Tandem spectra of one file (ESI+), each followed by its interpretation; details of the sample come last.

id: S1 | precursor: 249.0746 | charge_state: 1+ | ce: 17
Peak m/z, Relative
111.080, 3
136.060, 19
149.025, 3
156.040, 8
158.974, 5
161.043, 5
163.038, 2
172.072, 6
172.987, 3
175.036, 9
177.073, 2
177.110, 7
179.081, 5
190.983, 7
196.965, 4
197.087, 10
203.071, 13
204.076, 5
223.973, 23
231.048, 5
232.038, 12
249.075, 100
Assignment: No confident match or formula. Eluted at 14.8 min.

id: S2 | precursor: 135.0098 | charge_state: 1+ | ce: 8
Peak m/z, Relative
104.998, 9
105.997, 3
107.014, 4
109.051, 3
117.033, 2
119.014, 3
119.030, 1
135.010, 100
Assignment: Precursor loses CO to 107.014, CH2O to 104.998. Eluted at 15.1 min.

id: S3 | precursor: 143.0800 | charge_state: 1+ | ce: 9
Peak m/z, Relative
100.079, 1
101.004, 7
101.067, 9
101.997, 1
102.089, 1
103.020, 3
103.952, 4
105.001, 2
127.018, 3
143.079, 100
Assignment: Best ion formula, uncertain: C6H11N2O2+. May be an in-source fragment. Eluted at 15.2 min.

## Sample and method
Organism or sample type: Homo sapiens
MS platform: Agilent 6550 QTOF
Sample: method: HILIC positive mode; clinical group: unexplained infertility; material: follicular fluid; fertility status: UI; sample source: Follicular fluid
Study: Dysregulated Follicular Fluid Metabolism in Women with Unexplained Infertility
